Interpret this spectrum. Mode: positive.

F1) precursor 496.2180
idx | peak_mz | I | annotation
1 | 496.216 | 100 | precursor
2 | 186.112 | 60 | C9H16NO3+
3 | 168.102 | 53 | C9H14NO2+
4 | 98.060 | 35 | C5H8NO+
5 | 300.144 | 35 | C14H22NO6+
6 | 81.033 | 30 | C5H5O+
7 | 382.185 | 19 | C19H28NO7+
8 | 99.044 | 17 | C5H7O2+
9 | 179.070 | 15 | C10H11O3+
10 | 116.071 | 12 | C5H10NO2+
Assignment: Best ion formula, uncertain: C24H34NO10+. (p = 0.57). tR 3.3 min.

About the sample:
Organism: Alternaria
Instrument: Q Exactive
Preparation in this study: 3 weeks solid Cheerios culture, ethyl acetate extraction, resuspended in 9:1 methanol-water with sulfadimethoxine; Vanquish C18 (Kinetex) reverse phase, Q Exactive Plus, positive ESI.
This injection: extract: ethyl acetate; method: C18 reverse phase, positive ESI, Q Exactive; time: 3 weeks; material: fungal culture extract
Dataset: Chemical and Genetic Fungal Diversity
